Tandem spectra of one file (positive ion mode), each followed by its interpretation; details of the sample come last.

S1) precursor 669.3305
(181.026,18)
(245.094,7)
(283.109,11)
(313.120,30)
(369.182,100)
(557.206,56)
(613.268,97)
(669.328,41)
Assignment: Candidate ion formulas, none certain: C34H55O9P2+ (100% of fragment height). Neutral losses: C4H8 to 613.268. It comes off at 8.8 min.

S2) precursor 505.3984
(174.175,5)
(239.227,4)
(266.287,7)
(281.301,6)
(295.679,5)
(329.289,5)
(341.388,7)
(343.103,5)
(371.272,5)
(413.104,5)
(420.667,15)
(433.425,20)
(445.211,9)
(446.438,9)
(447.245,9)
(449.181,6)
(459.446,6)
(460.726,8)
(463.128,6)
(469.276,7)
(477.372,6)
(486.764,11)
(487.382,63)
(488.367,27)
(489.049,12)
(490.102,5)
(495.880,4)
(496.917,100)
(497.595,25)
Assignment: Tentative composition C30H53N2O4+. It comes off at 16.8 min.

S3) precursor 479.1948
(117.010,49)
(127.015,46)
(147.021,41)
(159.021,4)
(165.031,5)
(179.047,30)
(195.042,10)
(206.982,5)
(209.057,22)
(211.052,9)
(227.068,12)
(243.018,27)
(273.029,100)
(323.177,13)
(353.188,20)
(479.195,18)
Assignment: Ion C21H37O8P2+, likely [M+H]+ of C21H36O8P2; structure open. It comes off at 6.5 min.
Peak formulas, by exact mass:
127.015 C2H8O4P+
147.021 C5H8O3P+
159.021 C6H8O3P+
165.031 C5H10O4P+
179.047 C6H12O4P+
195.042 C6H12O5P+
206.982 C2H9O7P2+
209.057 C7H14O5P+
211.052 C10H12O3P+
243.018 C6H13O6P2+
273.029 C7H15O7P2+
323.177 C18H28O3P+
353.188 C19H30O4P+
479.195 C21H37O8P2+ precursor
Candidates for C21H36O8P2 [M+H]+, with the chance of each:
COP(=O)(OC)OCC1(CO)COP(Oc2ccc(C(C)(C)C)cc2C(C)(C)C)OC1 (in silico) (0.13)
other (0.87)

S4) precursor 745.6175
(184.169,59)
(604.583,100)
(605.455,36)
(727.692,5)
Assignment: Tentative composition C42H86N2O6P+. A better scan would help confirm this. It comes off at 21.1 min.
Peak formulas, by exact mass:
184.169 C11H22NO+

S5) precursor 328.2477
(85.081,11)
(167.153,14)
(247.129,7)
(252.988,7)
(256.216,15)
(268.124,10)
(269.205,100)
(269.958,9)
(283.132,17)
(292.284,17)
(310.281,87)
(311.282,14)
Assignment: Ion formula C18H34NO4+; adduct and structure open. A better scan would help confirm this. Some main peaks are unassigned, so the spectrum may be mixed. It comes off at 3.4 min.

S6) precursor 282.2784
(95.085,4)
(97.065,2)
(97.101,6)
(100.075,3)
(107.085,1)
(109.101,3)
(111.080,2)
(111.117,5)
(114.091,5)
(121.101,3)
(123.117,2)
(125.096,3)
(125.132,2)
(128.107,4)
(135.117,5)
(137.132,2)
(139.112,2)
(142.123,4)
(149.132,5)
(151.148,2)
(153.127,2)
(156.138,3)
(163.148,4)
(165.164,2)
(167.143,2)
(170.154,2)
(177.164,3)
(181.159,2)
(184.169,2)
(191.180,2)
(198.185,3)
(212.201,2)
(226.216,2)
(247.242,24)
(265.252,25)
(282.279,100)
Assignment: A weak lead: FA 18:1 amide, C18H35NO, [M+H]+. It comes off at 5.2 min.
Peak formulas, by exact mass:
95.085 C7H11+
97.065 C6H9O+
97.101 C7H13+
100.075 C5H10NO+
107.085 C8H11+
109.101 C8H13+
111.080 C7H11O+
111.117 C8H15+
114.091 C6H12NO+
121.101 C9H13+
123.117 C9H15+
125.096 C8H13O+
125.132 C9H17+
128.107 C7H14NO+
135.117 C10H15+
137.132 C10H17+
139.112 C9H15O+
142.123 C8H16NO+
149.132 C11H17+
151.148 C11H19+
153.127 C10H17O+
156.138 C9H18NO+
165.164 C12H21+
167.143 C11H19O+
170.154 C10H20NO+
181.159 C12H21O+
184.169 C11H22NO+ loss of C7H14
198.185 C12H24NO+ loss of C6H12
212.201 C13H26NO+ loss of C5H10
226.216 C14H28NO+ loss of C4H8
247.242 C18H31+ loss of H2O + NH3
265.252 C18H33O+ loss of NH3
282.279 C18H36NO+ precursor

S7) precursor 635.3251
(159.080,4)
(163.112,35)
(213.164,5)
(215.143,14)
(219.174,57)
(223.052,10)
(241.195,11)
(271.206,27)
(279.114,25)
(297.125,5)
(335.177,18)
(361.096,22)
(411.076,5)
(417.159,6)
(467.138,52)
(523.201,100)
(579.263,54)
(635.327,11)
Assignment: Candidate ion formulas, none certain: C34H53O7P2+ (100% of fragment height). Neutral losses: C4H8 to 579.263. Low-mass fragments fit 163.112 C11H15O+. It comes off at 10.3 min.

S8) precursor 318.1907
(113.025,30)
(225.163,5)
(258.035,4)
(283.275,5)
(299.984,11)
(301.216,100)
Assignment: Tentative composition C15H28NO6+. A better scan would help confirm this. Some main peaks are unassigned, so the spectrum may be mixed. It comes off at 3.6 min.

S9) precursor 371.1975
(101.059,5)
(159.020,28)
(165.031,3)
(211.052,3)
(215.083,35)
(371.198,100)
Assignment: Likely metal adduct ion. It comes off at 6.5 min.

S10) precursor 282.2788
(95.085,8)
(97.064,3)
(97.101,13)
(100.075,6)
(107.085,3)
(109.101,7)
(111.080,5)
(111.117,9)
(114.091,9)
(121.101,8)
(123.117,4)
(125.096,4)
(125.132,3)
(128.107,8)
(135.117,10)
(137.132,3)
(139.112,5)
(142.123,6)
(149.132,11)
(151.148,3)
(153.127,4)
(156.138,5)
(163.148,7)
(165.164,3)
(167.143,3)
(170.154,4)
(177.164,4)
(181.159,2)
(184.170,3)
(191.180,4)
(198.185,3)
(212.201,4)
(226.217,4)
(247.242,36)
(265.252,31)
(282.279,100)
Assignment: A weak lead: FA 18:1 amide, C18H35NO, [M+H]+. It comes off at 3.4 min.
Peak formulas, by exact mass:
95.085 C7H11+
97.064 C6H9O+
97.101 C7H13+
100.075 C5H10NO+
107.085 C8H11+
109.101 C8H13+
111.080 C7H11O+
111.117 C8H15+
114.091 C6H12NO+
121.101 C9H13+
123.117 C9H15+
125.096 C8H13O+
125.132 C9H17+
128.107 C7H14NO+
135.117 C10H15+
137.132 C10H17+
139.112 C9H15O+
142.123 C8H16NO+
149.132 C11H17+
151.148 C11H19+
153.127 C10H17O+
156.138 C9H18NO+
165.164 C12H21+
167.143 C11H19O+
170.154 C10H20NO+
181.159 C12H21O+
184.170 C11H22NO+ loss of C7H14
198.185 C12H24NO+ loss of C6H12
212.201 C13H26NO+ loss of C5H10
226.217 C14H28NO+ loss of C4H8
247.242 C18H31+ loss of H2O + NH3
265.252 C18H33O+ loss of NH3
282.279 C18H36NO+ precursor

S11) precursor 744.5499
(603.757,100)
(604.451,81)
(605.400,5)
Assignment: Tentative composition C41H79NO8P+. A better scan would help confirm this. Some main peaks are unassigned, so the spectrum may be mixed. It comes off at 21.1 min.

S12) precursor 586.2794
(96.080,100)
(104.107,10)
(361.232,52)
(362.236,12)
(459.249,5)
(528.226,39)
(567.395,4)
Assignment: Low-mass fragments fit 104.107 C5H14NO+, 96.080 C6H10N+. It comes off at 7.3 min.

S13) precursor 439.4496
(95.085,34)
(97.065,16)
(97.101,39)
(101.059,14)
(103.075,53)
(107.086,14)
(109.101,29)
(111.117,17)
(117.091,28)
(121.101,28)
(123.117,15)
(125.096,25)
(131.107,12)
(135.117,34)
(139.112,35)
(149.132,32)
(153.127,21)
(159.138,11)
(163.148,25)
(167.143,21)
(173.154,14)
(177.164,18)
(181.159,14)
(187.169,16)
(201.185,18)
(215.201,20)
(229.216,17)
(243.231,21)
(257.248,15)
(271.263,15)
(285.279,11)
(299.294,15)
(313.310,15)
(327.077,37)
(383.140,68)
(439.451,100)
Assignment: Ion C29H59O2+, likely [M+H]+ of C29H58O2; structure open. Likely class: Fatty Acyls. It comes off at 24.7 min.
Peak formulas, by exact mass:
95.085 C7H11+
97.065 C6H9O+
97.101 C7H13+
101.059 C5H9O2+
103.075 C5H11O2+
107.086 C8H11+
109.101 C8H13+
111.117 C8H15+
117.091 C6H13O2+
121.101 C9H13+
123.117 C9H15+
125.096 C8H13O+
131.107 C7H15O2+
135.117 C10H15+
139.112 C9H15O+
149.132 C11H17+
153.127 C10H17O+
159.138 C9H19O2+
163.148 C12H19+
167.143 C11H19O+
173.154 C10H21O2+
177.164 C13H21+
181.159 C12H21O+
187.169 C11H23O2+
201.185 C12H25O2+
215.201 C13H27O2+
229.216 C14H29O2+
243.231 C15H31O2+
257.248 C16H33O2+
271.263 C17H35O2+
285.279 C18H37O2+
299.294 C19H39O2+
313.310 C20H41O2+
439.451 C29H59O2+ precursor
Candidates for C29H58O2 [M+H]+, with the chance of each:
Methyl octacosanoate, CCCCCCCCCCCCCCCCCCCCCCCCCCCC(=O)OC (0.24)
ethyl heptacosanoate, CCCCCCCCCCCCCCCCCCCCCCCCCCC(=O)OCC (0.04)
pentyl tetracosanoate, CCCCCCCCCCCCCCCCCCCCCCCC(=O)OCCCCC (0.04)
other (0.68)

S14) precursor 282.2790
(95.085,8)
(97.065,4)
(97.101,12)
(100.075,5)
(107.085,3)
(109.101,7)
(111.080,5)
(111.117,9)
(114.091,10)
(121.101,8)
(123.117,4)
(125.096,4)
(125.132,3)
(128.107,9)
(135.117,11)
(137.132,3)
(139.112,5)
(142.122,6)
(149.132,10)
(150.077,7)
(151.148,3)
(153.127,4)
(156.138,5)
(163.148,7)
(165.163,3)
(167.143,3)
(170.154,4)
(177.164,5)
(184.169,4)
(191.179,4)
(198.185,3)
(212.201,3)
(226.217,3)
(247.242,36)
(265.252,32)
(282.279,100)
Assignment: A weak lead: FA 18:1 amide, C18H35NO, [M+H]+. It comes off at 2.5 min.
Peak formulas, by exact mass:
95.085 C7H11+
97.065 C6H9O+
97.101 C7H13+
100.075 C5H10NO+
107.085 C8H11+
109.101 C8H13+
111.080 C7H11O+
111.117 C8H15+
114.091 C6H12NO+
121.101 C9H13+
123.117 C9H15+
125.096 C8H13O+
125.132 C9H17+
128.107 C7H14NO+
135.117 C10H15+
137.132 C10H17+
139.112 C9H15O+
142.122 C8H16NO+
149.132 C11H17+
151.148 C11H19+
153.127 C10H17O+
156.138 C9H18NO+
165.163 C12H21+
167.143 C11H19O+
170.154 C10H20NO+
184.169 C11H22NO+ loss of C7H14
198.185 C12H24NO+ loss of C6H12
212.201 C13H26NO+ loss of C5H10
226.217 C14H28NO+ loss of C4H8
247.242 C18H31+ loss of H2O + NH3
265.252 C18H33O+ loss of NH3
282.279 C18H36NO+ precursor

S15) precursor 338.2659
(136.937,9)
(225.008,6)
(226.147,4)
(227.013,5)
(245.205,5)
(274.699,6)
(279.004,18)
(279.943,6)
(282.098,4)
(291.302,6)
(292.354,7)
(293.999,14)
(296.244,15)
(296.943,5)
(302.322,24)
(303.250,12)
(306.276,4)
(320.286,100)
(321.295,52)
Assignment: Tentative composition C18H37NNaO3+. Another ion of the same compound would help confirm this. It comes off at 5.0 min.

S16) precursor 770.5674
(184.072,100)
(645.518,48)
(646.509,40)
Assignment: Ion formula C43H81NO8P+; adduct and structure open. It comes off at 18.0 min.

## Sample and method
Sample origin: Homo sapiens
Study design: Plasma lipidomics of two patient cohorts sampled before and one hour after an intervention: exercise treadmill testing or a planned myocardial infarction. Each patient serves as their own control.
Material: plasma
Extract: modified Folch chloroform/methanol
Method: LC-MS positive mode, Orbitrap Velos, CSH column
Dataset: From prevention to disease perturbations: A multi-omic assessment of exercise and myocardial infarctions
